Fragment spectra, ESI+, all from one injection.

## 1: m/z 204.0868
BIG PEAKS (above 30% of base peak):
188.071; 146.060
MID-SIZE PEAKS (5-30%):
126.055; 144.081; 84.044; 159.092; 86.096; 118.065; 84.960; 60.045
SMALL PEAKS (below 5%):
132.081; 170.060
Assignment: Composition C8H14NO5+; not identified further. A better scan would help confirm this. Much of the strong signal is not assigned to this ion. Eluted at 1.1 min.

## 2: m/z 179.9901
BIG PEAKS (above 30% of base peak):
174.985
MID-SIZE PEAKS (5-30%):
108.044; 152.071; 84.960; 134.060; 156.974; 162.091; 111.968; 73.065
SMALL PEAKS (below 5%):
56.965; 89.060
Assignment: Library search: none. No formula scored well. Eluted at 1.2 min.

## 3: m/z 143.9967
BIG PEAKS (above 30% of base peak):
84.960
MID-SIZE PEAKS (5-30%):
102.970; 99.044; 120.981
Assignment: Reads as inorganic or metal-containing ion. A better scan would help confirm this. Eluted at 1.2 min.

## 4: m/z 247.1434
BIG PEAKS (above 30% of base peak):
188.071 [C11H10NO2+ (loss of C3H9N)]; 60.081 [C3H10N+]; 146.060 [C9H8NO+]
MID-SIZE PEAKS (5-30%):
219.018; 201.007; 84.960; 144.081 [C10H10N+]; 56.965; 173.012; 230.930; 189.074
SMALL PEAKS (below 5%):
237.028
Assignment: Tentatively Hypaphorine, C[N+](C)(C)C(Cc1c[nH]c2ccccc12)C(=O)O (C14H19N2O2, [M]+). A better scan would help confirm this. Eluted at 1.3 min.
Structure candidates for C14H19N2O2 [M]+, most likely first: 50% Hypaphorine, C[N+](C)(C)C(Cc1c[nH]c2ccccc12)C(=O)O; 50% none of these

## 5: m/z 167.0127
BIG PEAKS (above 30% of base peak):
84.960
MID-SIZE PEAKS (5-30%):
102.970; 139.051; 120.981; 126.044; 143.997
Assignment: Reads as inorganic or metal-containing ion. Eluted at 1.3 min.

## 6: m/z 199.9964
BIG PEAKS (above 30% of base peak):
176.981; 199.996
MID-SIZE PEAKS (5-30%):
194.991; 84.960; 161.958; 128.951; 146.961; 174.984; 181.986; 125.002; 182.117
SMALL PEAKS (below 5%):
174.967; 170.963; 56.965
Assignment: Reads as inorganic or metal-containing ion. Eluted at 1.3 min.

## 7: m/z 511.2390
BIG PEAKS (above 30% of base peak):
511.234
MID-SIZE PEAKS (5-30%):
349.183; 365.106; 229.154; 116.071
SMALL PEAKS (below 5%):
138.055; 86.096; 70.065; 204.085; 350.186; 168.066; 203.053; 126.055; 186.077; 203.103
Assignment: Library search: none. No formula scored well. By mass alone: 116.071 C5H10NO2+, 86.096 C5H12N+, 70.065 C4H8N+. Eluted at 1.3 min.

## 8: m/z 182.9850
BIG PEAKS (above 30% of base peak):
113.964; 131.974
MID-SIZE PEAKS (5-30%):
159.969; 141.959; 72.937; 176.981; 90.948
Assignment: Reads as inorganic or metal-containing ion. Eluted at 1.3 min.

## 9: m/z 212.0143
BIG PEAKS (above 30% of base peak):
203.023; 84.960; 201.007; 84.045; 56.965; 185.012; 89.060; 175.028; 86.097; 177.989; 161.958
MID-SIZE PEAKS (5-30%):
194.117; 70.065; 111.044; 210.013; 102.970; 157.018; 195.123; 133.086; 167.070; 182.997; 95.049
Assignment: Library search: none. No formula scored well. Eluted at 1.4 min.

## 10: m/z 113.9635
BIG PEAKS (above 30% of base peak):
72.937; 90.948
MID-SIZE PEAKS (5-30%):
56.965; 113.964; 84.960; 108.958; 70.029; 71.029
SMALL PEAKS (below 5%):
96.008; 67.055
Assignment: Reads as iron adduct ion (FeC2H4NO+). Eluted at 1.4 min.

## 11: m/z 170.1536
BIG PEAKS (above 30% of base peak):
70.065 [C4H8N+]; 88.953
MID-SIZE PEAKS (5-30%):
84.960; 170.154 [C10H20NO+ precursor]; 56.965; 106.963; 141.048; 147.038; 128.071; 146.996; 152.071; 102.970; 138.033
SMALL PEAKS (below 5%):
110.060; 142.086; 125.025
Assignment: Ion C10H20NO+, likely [M+H]+ of C10H19NO; structure open. Eluted at 1.4 min.

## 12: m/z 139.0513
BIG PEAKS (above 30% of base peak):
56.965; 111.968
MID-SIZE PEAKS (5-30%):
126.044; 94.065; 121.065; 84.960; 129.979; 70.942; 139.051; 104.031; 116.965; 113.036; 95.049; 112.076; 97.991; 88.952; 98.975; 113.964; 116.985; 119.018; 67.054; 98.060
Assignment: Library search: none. No formula scored well. By mass alone: 95.049 C6H7O+, 67.054 C5H7+. Eluted at 1.4 min.

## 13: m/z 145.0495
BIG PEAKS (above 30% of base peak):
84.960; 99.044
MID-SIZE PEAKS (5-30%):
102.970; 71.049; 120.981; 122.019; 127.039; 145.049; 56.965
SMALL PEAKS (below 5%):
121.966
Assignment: Best ion formula, uncertain: C6H9O4+. Much of the strong signal is not assigned to this ion. Eluted at 1.4 min.

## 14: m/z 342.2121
BIG PEAKS (above 30% of base peak):
103.039 [C4H7O3+]; 297.154 [C12H25O8+ (loss of C2H7N)]; 89.060 [C4H9O2+]; 133.086
MID-SIZE PEAKS (5-30%):
131.070 [C6H11O3+]; 87.044 [C4H7O2+]; 177.112 [C8H17O4+]; 175.096 [C8H15O4+]; 269.159 [C11H25O7+ (loss of C3H7NO)]; 251.149 [C11H23O6+ (loss of C3H9NO2)]; 147.065 [C6H11O4+]; 279.143 [C12H23O7+ (loss of C2H9NO)]; 163.097 [C7H15O4+]; 191.091; 314.880; 342.211 [C14H32NO8+ precursor]; 60.081; 103.075 [C5H11O2+]
SMALL PEAKS (below 5%):
195.122 [C8H19O5+]; 59.050 [C3H7O+]
Assignment: Tentatively CCOC(=O)COCCOCCOCCOCCOCCO or a related isomer (C14H28O8, [M+NH4]+). Eluted at 1.4 min.
Structure candidates for C14H28O8 [M+NH4]+, most likely first: 42% CCOC(=O)COCCOCCOCCOCCOCCO; 58% none of these

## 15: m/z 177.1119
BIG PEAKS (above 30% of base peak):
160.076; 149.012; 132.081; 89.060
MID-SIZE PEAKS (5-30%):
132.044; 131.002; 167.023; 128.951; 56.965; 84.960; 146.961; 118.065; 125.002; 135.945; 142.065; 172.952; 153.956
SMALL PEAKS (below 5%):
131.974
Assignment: Ion C8H17O4+, likely [M+H]+ of C8H16O4; structure open. Much of the strong signal is not assigned to this ion. Eluted at 1.5 min.

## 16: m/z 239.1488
BIG PEAKS (above 30% of base peak):
89.060 [C4H9O2+ (*CCOCCO)]; 133.086
MID-SIZE PEAKS (5-30%):
137.043; 84.960; 84.081; 136.039; 234.961; 85.084
SMALL PEAKS (below 5%):
239.149 [C10H23O6+ precursor]; 216.950
Assignment: Likely pentaethylene glycol, OCCOCCOCCOCCOCCO (C10H22O6, [M+H]+). Likely class: Organooxygen compounds. Eluted at 1.5 min.
Structure candidates for C10H22O6 [M+H]+, most likely first: 85% pentaethylene glycol, OCCOCCOCCOCCOCCO; 15% none of these

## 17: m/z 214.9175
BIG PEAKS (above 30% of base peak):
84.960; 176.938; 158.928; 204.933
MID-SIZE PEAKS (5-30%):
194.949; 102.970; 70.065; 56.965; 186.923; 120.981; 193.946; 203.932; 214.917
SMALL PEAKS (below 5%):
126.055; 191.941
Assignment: Reads as inorganic or metal-containing ion. Eluted at 1.5 min.

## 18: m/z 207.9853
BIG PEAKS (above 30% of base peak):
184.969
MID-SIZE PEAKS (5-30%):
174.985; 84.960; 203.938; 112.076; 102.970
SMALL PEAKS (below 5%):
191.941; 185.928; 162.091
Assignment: Reads as calcium adduct ion (CaC6H6N3OS+). Eluted at 1.6 min.

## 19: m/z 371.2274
BIG PEAKS (above 30% of base peak):
89.060 [C4H9O2+ (*CCOCCO)]; 133.086
MID-SIZE PEAKS (5-30%):
177.112 [C8H17O4+ (*CCOCCOCCOCCO)]; 88.112; 325.115; 74.097; 87.044 [C4H7O2+]; 172.943; 88.076
SMALL PEAKS (below 5%):
103.039 [C4H7O3+]; 187.108; 95.086 [C7H11+]; 352.874; 109.101 [C8H13+]; 81.070 [C6H9+]
Assignment: Likely Octaethylene glycol, OCCOCCOCCOCCOCCOCCOCCOCCO (C16H34O9, [M+H]+). Eluted at 1.6 min.
Structure candidates for C16H34O9 [M+H]+, most likely first: 82% Octaethylene glycol, OCCOCCOCCOCCOCCOCCOCCOCCO; 18% none of these

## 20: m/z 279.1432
BIG PEAKS (above 30% of base peak):
103.039 [C4H7O3+]; 89.060 [C4H9O2+]; 87.044 [C4H7O2+]
MID-SIZE PEAKS (5-30%):
131.070 [C6H11O3+]; 233.070; 84.960; 133.086; 204.044; 251.081; 59.050 [C3H7O+]; 163.028; 103.075 [C5H11O2+]; 175.097 [C8H15O4+]; 207.054; 70.065; 124.087; 156.011; 149.023 [C8H5O3+]; 147.065 [C6H11O4+]; 219.057; 86.097; 228.910
Assignment: Best ion formula, uncertain: C12H23O7+. A better scan would help confirm this. Eluted at 1.6 min.
Structure candidates for C12H22O7 [M+H]+, most likely first: 26% 1,4,7,10,13,16-hexaoxacyclooctadecan-2-one, O=C1COCCOCCOCCOCCOCCO1; 74% none of these

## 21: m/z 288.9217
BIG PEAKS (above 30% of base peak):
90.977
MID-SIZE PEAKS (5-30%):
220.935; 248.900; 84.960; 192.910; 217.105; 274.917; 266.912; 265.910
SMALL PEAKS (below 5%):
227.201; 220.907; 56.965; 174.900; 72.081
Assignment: Reads as inorganic or metal-containing ion. Eluted at 1.6 min.

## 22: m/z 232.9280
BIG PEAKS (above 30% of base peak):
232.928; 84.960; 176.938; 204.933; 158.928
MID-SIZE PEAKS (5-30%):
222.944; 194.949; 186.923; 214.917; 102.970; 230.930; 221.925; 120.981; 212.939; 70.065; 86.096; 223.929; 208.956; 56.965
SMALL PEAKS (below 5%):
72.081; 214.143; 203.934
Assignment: Reads as inorganic or metal-containing ion. Eluted at 1.6 min.

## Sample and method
Source: Homo sapiens
Acquired on: Q Exactive
Study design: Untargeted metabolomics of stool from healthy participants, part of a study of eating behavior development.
Method: C18 RP-UHPLC, Q Exactive, positive mode
Material: stool
Clinical group: healthy
Extract: ethanol-water (9:1)
Data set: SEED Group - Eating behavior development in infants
